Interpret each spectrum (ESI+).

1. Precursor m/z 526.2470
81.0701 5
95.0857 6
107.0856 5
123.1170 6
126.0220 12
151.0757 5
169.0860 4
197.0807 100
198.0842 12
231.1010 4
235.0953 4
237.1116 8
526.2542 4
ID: Best ion formula, uncertain: C26H40NO8S+. A better scan would help confirm this. (p = 0.70). Retention time: 273 s.
Peak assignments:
- 81.0701 = C6H9+
- 95.0857 = C7H11+
- 107.0856 = C8H11+
- 123.1170 = C9H15+
- 126.0220 = C2H8NO3S+
- 151.0757 = C9H11O2+
- 197.0807 = C10H13O4+
- 237.1116 = C13H17O4+
Structure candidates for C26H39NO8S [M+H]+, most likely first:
- COc1c(O)c(C)c(CC=C(C)CCC=C(C)CCC=C(C)C(=O)NCCS(=O)(=O)O)c(O)c1OC (in silico) 10%
- other 90%

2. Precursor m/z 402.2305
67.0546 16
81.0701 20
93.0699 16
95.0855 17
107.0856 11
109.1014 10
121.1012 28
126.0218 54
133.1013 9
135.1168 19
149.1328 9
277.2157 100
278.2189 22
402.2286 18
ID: Tentatively the lipid FA 18:3;O amide of taurine (C20H35NO5S, [M+H]+). (p = 0.62). Retention time: 277 s.
Peak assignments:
- 67.0546 = C5H7+
- 81.0701 = C6H9+
- 93.0699 = C7H9+
- 95.0855 = C7H11+
- 107.0856 = C8H11+
- 109.1014 = C8H13+
- 121.1012 = C9H13+
- 126.0218 = C2H8NO3S+
- 133.1013 = C10H13+
- 135.1168 = C10H15+
- 149.1328 = C11H17+
- 277.2157 = C18H29O2+
- 402.2286 = C20H36NO5S+ (precursor)

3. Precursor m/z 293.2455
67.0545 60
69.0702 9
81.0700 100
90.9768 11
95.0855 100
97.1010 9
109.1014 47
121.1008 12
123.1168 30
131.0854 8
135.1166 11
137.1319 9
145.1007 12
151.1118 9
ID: Tentatively the lipid FA 18:3 methyl ester (C19H32O2, [M+H]+). A better scan would help confirm this. (p = 0.62). Retention time: 291 s.
Peak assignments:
- 67.0545 = C5H7+
- 69.0702 = C5H9+
- 81.0700 = C6H9+
- 95.0855 = C7H11+
- 97.1010 = C7H13+
- 109.1014 = C8H13+
- 121.1008 = C9H13+
- 123.1168 = C9H15+
- 131.0854 = C10H11+
- 135.1166 = C10H15+
- 137.1319 = C10H17+
- 145.1007 = C11H13+
- 151.1118 = C10H15O+

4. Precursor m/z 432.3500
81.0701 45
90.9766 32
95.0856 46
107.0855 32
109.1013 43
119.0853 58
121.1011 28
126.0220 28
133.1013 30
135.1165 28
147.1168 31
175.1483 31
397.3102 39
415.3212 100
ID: Ion C27H46NO3+, likely [M+NH4]+ of C27H42O3; structure open. (p = 0.85). Retention time: 293 s.
Peak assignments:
- 81.0701 = C6H9+
- 95.0856 = C7H11+
- 107.0855 = C8H11+
- 109.1013 = C8H13+
- 119.0853 = C9H11+
- 121.1011 = C9H13+
- 133.1013 = C10H13+
- 135.1165 = C10H15+
- 147.1168 = C11H15+
- 175.1483 = C13H19+
- 397.3102 = C27H41O2+ (loss of H2O + NH3)
- 415.3212 = C27H43O3+ (loss of NH3)

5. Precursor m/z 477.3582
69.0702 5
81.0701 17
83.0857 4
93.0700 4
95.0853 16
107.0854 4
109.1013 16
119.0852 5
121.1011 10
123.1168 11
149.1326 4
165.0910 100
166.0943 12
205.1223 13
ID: Ion C29H49O5+, likely [M+H]+ of C29H48O5; structure open. Likely class: Prenol lipids. (p = 0.86). Retention time: 293 s.
Peak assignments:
- 69.0702 = C5H9+
- 81.0701 = C6H9+
- 83.0857 = C6H11+
- 93.0700 = C7H9+
- 95.0853 = C7H11+
- 109.1013 = C8H13+
- 119.0852 = C9H11+
- 121.1011 = C9H13+
- 123.1168 = C9H15+
- 165.0910 = C10H13O2+
- 205.1223 = C13H17O2+

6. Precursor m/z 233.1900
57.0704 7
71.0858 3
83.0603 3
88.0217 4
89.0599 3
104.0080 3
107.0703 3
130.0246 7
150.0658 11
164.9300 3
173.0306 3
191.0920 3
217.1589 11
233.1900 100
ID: Best ion formula, uncertain: C16H25O+. The call may need more than this one scan. Retention time: 300 s.

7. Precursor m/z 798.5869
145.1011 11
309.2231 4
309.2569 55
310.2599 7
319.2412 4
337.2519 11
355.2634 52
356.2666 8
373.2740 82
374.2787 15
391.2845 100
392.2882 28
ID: Likely 12-Ketolithocholic acid, CC(CCC(=O)O)C1CCC2C3CCC4CC(O)CCC4(C)C3CC(=O)C12C or a close isomer (C24H38O4, [2M+NH4]+). Likely class: Steroids and steroid derivatives. Another ion of the same compound would help confirm this. (p = 0.74). Retention time: 284 s.
Peak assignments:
- 145.1011 = C11H13+
- 309.2569 = C23H33+
- 337.2519 = C24H33O+
- 355.2634 = C24H35O2+
- 373.2740 = C24H37O3+
- 391.2845 = C24H39O4+

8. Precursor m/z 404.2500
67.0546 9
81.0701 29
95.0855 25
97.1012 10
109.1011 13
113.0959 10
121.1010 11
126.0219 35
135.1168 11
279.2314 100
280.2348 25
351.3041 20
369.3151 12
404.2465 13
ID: Fragments with one fitting formula: 135.1168 C10H15+, 121.1010 C9H13+, 109.1011 C8H13+, 97.1012 C7H13+, 95.0855 C7H11+, 81.0701 C6H9+, 67.0546 C5H7+. Retention time: 295 s.

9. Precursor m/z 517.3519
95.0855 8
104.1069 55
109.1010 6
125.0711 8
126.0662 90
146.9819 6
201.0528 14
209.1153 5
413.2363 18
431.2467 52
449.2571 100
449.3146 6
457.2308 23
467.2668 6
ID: Fragments with one fitting formula: 109.1010 C8H13+, 104.1069 C5H14NO+, 95.0855 C7H11+. Often a marker: 104.1069 (choline); isomers are possible. Retention time: 297 s.

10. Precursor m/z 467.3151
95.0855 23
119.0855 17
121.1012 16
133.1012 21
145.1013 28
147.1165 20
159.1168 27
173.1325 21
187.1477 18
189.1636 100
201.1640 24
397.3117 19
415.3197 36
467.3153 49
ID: Composition C30H43O4+; not identified further. A better scan would help confirm this. (p = 0.91). Retention time: 273 s.
Peak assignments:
- 95.0855 = C7H11+
- 119.0855 = C9H11+
- 121.1012 = C9H13+
- 133.1012 = C10H13+
- 145.1013 = C11H13+
- 147.1165 = C11H15+
- 159.1168 = C12H15+
- 173.1325 = C13H17+
- 187.1477 = C14H19+
- 189.1636 = C14H21+
- 201.1640 = C15H21+
- 397.3117 = C27H41O2+ (loss of C3H2O2)
- 467.3153 = C30H43O4+ (precursor)

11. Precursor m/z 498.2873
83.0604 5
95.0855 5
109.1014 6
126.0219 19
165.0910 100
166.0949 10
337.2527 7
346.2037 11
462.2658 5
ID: Ion C26H44NO6S+, likely [M+H]+ of C26H43NO6S; structure open. Likely class: Prenol lipids. (p = 0.84). Retention time: 288 s.
Peak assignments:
- 95.0855 = C7H11+
- 109.1014 = C8H13+
- 126.0219 = C2H8NO3S+
- 165.0910 = C10H13O2+
- 337.2527 = C24H33O+
- 462.2658 = C26H40NO4S+ (loss of 2 H2O)
Structure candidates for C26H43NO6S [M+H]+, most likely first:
- Cc1c(C)c2c(c(C)c1O)CCC(C)(CCCC(C)CCCC(C)C(=O)NCCS(=O)(=O)O)O2 (in silico) 15%
- other 85%

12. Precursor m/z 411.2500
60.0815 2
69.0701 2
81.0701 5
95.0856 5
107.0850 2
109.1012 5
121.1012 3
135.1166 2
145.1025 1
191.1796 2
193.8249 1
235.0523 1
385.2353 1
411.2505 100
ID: Best ion formula, uncertain: C24H36NaO4+. A better scan would help confirm this. (p = 0.72). Retention time: 288 s.
Peak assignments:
- 69.0701 = C5H9+
- 81.0701 = C6H9+
- 95.0856 = C7H11+
- 107.0850 = C8H11+
- 109.1012 = C8H13+
- 121.1012 = C9H13+
- 135.1166 = C10H15+
- 191.1796 = C14H23+
- 411.2505 = C24H36NaO4+ (precursor)

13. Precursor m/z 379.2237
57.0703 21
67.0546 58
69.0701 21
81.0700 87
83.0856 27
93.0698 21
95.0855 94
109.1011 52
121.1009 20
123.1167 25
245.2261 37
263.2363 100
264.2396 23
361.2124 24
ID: Best ion formula, uncertain: C18H36O6P+. Another ion of the same compound would help confirm this. (p = 0.69). Retention time: 273 s.
Peak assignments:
- 57.0703 = C4H9+
- 67.0546 = C5H7+
- 69.0701 = C5H9+
- 81.0700 = C6H9+
- 83.0856 = C6H11+
- 93.0698 = C7H9+
- 95.0855 = C7H11+
- 109.1011 = C8H13+
- 121.1009 = C9H13+
- 123.1167 = C9H15+
- 361.2124 = C18H34O5P+ (loss of H2O)

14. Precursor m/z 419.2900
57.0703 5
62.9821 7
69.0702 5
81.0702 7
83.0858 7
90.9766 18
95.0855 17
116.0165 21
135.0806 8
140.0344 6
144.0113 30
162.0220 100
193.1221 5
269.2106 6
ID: Best ion formula, uncertain: C27H40NaO2+. Another ion of the same compound would help confirm this. Some main peaks are unassigned, so the spectrum may be mixed. Retention time: 294 s.

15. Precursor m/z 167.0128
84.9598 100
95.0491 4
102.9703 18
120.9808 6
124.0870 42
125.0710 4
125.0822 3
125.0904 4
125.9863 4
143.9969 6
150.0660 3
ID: Likely calcium adduct ion: CaC5H7N2O2+. (p = 0.89). Retention time: 292 s.

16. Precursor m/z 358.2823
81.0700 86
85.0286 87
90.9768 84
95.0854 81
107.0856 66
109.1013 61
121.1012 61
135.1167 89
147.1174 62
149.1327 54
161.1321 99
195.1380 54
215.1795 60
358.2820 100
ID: Fragments with one fitting formula: 161.1321 C12H17+, 149.1327 C11H17+, 147.1174 C11H15+, 135.1167 C10H15+, 121.1012 C9H13+, 109.1013 C8H13+, 107.0856 C8H11+, 95.0854 C7H11+, 85.0286 C4H5O2+, 81.0700 C6H9+. Retention time: 286 s.

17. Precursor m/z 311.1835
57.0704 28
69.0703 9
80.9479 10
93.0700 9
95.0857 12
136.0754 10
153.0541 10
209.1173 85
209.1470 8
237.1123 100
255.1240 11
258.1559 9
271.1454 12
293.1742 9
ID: Best ion formula, uncertain: C17H27O5+. A better scan would help confirm this. (p = 0.67). Retention time: 273 s.
Peak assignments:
- 57.0704 = C4H9+
- 69.0703 = C5H9+
- 93.0700 = C7H9+
- 95.0857 = C7H11+
- 153.0541 = C8H9O3+
- 209.1173 = C12H17O3+
- 237.1123 = C13H17O4+ (loss of C4H10O)
- 255.1240 = C13H19O5+ (loss of C4H8)
- 293.1742 = C17H25O4+ (loss of H2O)

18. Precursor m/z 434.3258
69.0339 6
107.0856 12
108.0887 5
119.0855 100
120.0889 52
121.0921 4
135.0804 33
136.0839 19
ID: Composition C26H44NO4+; not identified further. A better scan would help confirm this. (p = 0.94). Retention time: 288 s.
Peak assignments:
- 69.0339 = C4H5O+
- 107.0856 = C8H11+
- 119.0855 = C9H11+
- 135.0804 = C9H11O+

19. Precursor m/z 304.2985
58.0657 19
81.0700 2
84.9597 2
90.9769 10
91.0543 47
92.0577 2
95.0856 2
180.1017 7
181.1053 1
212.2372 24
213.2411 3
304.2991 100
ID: Likely Benzododecinium, CCCCCCCCCCCC[N+](C)(C)Cc1ccccc1 or a close isomer (C21H38N, [M]+). Likely class: Benzene and substituted derivatives. (p = 0.79). Retention time: 290 s.
Peak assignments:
- 58.0657 = C3H8N+
- 81.0700 = C6H9+
- 91.0543 = C7H7+
- 95.0856 = C7H11+
- 212.2372 = C14H30N+ (loss of C7H8)
- 304.2991 = C21H38N+ (precursor)
Structure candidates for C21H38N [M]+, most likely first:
- Benzododecinium, CCCCCCCCCCCC[N+](C)(C)Cc1ccccc1 79%
- other 21%

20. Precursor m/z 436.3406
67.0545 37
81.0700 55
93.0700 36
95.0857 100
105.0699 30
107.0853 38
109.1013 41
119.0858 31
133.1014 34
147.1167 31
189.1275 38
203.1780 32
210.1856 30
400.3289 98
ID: Tentatively N-(3,12-Dihydroxycholan-24-yl)glycine, CC(CCCNCC(=O)O)C1CCC2C3CCC4CC(O)CCC4(C)C3CC(O)C12C (C26H45NO4, [M+H]+). Likely class: Steroids and steroid derivatives. (p = 0.54). Retention time: 299 s.
Peak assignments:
- 67.0545 = C5H7+
- 81.0700 = C6H9+
- 93.0700 = C7H9+
- 95.0857 = C7H11+
- 105.0699 = C8H9+
- 107.0853 = C8H11+
- 109.1013 = C8H13+
- 119.0858 = C9H11+
- 133.1014 = C10H13+
- 147.1167 = C11H15+
- 189.1275 = C13H17O+
- 203.1780 = C15H23+
- 210.1856 = C13H24NO+
Structure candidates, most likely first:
- N-(3,12-Dihydroxycholan-24-yl)glycine, CC(CCCNCC(=O)O)C1CCC2C3CCC4CC(O)CCC4(C)C3CC(O)C12C as [M+H]+ 54%
- Maxacalcitol, C=C1C(=CC=C2CCCC3(C)C2CCC3C(C)OCCC(C)(C)O)CC(O)CC1O as [M+NH4]+ 4%
- other 42%

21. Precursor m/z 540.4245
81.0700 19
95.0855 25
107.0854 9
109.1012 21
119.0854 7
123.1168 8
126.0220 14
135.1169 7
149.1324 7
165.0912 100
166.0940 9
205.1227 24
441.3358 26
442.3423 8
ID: Ion C31H58NO6+, likely [M+NH4]+ of C31H54O6; structure open. A better scan would help confirm this. (p = 0.80). Retention time: 294 s.
Peak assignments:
- 81.0700 = C6H9+
- 95.0855 = C7H11+
- 107.0854 = C8H11+
- 109.1012 = C8H13+
- 119.0854 = C9H11+
- 123.1168 = C9H15+
- 135.1169 = C10H15+
- 149.1324 = C11H17+
- 165.0912 = C10H13O2+
- 205.1227 = C13H17O2+
- 441.3358 = C29H45O3+ (loss of C2H13NO3)

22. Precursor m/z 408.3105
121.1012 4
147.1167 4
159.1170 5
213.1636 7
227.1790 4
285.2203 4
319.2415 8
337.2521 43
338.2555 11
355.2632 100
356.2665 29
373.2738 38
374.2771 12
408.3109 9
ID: [M+NH4]+ of C24H38O4; a weak lead is 7alpha-hydroxy-3-oxo-5beta-cholan-24-oate, CC(CCC(=O)O)C1CCC2C3C(O)CC4CC(=O)CCC4(C)C3CCC12C or something close to it. Likely class: Steroids and steroid derivatives. (p = 0.68). Retention time: 298 s.
Peak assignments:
- 147.1167 = C11H15+
- 159.1170 = C12H15+
- 213.1636 = C16H21+
- 319.2415 = C24H31+ (loss of H11NO4)
- 337.2521 = C24H33O+ (loss of H9NO3)
- 355.2632 = C24H35O2+ (loss of 2 H2O + NH3)
- 373.2738 = C24H37O3+ (loss of H2O + NH3)
- 408.3109 = C24H42NO4+ (precursor)
Structure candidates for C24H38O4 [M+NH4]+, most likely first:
- 7alpha-hydroxy-3-oxo-5beta-cholan-24-oate, CC(CCC(=O)O)C1CCC2C3C(O)CC4CC(=O)CCC4(C)C3CCC12C 41%
- 12alpha-hydroxy-3-oxo-5beta-cholan-24-oate, CC(CCC(=O)O)C1CCC2C3CCC4CC(=O)CCC4(C)C3CC(O)C12C 24%
- 3beta-Hydroxy-11-oxo-5beta-cholan-24-oic Acid, CC(CCC(=O)O)C1CCC2C3CCC4CC(O)CCC4(C)C3C(=O)CC12C 6%
- CC(CCC(=O)O)C1CCC2C3CC(=O)C4CC(O)CCC4(C)C3CCC12C 5%
- other 24%

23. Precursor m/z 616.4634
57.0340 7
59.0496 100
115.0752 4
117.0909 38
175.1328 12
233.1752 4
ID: [M+NH4]+ of C30H62O11, probably PPG (10), CC(O)COC(C)COC(C)COC(C)COC(C)COC(C)COC(C)COC(C)COC(C)COC(C)CO. Likely class: Organooxygen compounds. (p = 0.81). Retention time: 274 s.
Peak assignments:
- 57.0340 = C3H5O+
- 59.0496 = C3H7O+
- 115.0752 = C6H11O2+
- 117.0909 = C6H13O2+
- 175.1328 = C9H19O3+
Structure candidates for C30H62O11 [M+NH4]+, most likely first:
- PPG (10), CC(O)COC(C)COC(C)COC(C)COC(C)COC(C)COC(C)COC(C)COC(C)COC(C)CO 81%
- CC(O)COC(C)COC(C)COC(C)COC(C)COCC(C)OCC(C)OCC(C)OCC(C)OCC(C)O 6%
- other 13%

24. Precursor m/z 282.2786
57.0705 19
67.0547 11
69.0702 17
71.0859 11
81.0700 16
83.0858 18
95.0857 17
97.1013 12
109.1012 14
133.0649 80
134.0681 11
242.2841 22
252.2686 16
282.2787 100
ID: Ion C18H36NO+, likely [M+H]+ of C18H35NO; structure open. (p = 0.76). Retention time: 300 s.
Peak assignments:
- 57.0705 = C4H9+
- 67.0547 = C5H7+
- 69.0702 = C5H9+
- 71.0859 = C5H11+
- 81.0700 = C6H9+
- 83.0858 = C6H11+
- 95.0857 = C7H11+
- 97.1013 = C7H13+
- 109.1012 = C8H13+
- 252.2686 = C17H34N+ (loss of CH2O)
- 282.2787 = C18H36NO+ (precursor)

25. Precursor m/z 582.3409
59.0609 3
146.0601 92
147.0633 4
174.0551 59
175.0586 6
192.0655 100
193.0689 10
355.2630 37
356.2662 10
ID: Ion C34H48NO7+, likely [M+H]+ of C34H47NO7; structure open. Likely class: Steroids and steroid derivatives. A better scan would help confirm this. (p = 0.91). Retention time: 301 s.
Peak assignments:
- 146.0601 = C9H8NO+
- 174.0551 = C10H8NO2+
- 192.0655 = C10H10NO3+
- 355.2630 = C24H35O2+
Structure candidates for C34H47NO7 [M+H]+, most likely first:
- CC(CCC(=O)O)C1CCC2C3C(O)CC4CC(OC(=O)CC5C(=O)Nc6ccccc65)CCC4(C)C3CC(O)C12C (in silico) 15%
- other 85%

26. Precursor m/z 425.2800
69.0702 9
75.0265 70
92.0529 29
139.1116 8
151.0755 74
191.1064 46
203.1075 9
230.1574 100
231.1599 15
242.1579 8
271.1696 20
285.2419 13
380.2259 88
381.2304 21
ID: Fragments with one fitting formula: 69.0702 C5H9+. Retention time: 283 s.

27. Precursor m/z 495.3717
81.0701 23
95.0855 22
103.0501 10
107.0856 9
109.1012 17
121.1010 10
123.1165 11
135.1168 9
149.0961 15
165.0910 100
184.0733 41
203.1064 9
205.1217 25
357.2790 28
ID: Fragments with one fitting formula: 135.1168 C10H15+, 123.1165 C9H15+, 121.1010 C9H13+, 109.1012 C8H13+, 107.0856 C8H11+, 95.0855 C7H11+, 81.0701 C6H9+. Retention time: 295 s.

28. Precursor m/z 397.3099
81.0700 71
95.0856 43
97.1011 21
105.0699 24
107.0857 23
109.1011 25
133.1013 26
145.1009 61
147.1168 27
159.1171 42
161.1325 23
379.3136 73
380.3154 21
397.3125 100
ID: Composition C27H41O2+; not identified further. Likely class: Steroids and steroid derivatives. (p = 1.00). Retention time: 274 s.
Peak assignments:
- 81.0700 = C6H9+
- 95.0856 = C7H11+
- 97.1011 = C7H13+
- 105.0699 = C8H9+
- 107.0857 = C8H11+
- 109.1011 = C8H13+
- 133.1013 = C10H13+
- 145.1009 = C11H13+
- 147.1168 = C11H15+
- 159.1171 = C12H15+
- 161.1325 = C12H17+
- 397.3125 = C27H41O2+ (precursor)
Structure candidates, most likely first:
- 3beta,7alpha-Dihydroxy-5-cholestenoate, CC(CCCC(C)C1CCC2C3C(O)C=C4CC(O)CCC4(C)C3CCC12C)C(=O)O as [M+H-2H2O]+ 22%
- CC(CCCC(C)C1CCC2C3C=CC4=CC(O)CCC4(C)C3CCC12C)C(=O)O as [M+H-H2O]+ 4%
- 3beta,4beta-dihydroxycholest-5-en-26-oate, CC(CCCC(C)C1CCC2C3CC=C4C(O)C(O)CCC4(C)C3CCC12C)C(=O)O as [M+H-2H2O]+ 4%
- other 70%

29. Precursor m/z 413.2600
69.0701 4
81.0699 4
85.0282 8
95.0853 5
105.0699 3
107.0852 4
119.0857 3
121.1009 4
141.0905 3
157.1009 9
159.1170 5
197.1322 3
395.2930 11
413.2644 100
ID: Fragments with one fitting formula: 159.1170 C12H15+, 157.1009 C12H13+, 121.1009 C9H13+, 119.0857 C9H11+, 107.0852 C8H11+, 105.0699 C8H9+, 95.0853 C7H11+, 85.0282 C4H5O2+, 81.0699 C6H9+, 69.0701 C5H9+. Retention time: 271 s.

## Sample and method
Species: Mus musculus
Acquired on: Q Exactive
Preparation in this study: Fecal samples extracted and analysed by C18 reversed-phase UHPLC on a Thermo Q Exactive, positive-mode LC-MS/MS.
Time: before sleep disruption
Latitude and longitude as deposited: 42.06 N, 87.67 W
Method: C18 RP UHPLC, Q Exactive, positive mode
Medium: high-fat diet
Material: feces
Strain: C57BL/6N
Treatment: sleep disruption
Title: ONR MouseStudy
Repository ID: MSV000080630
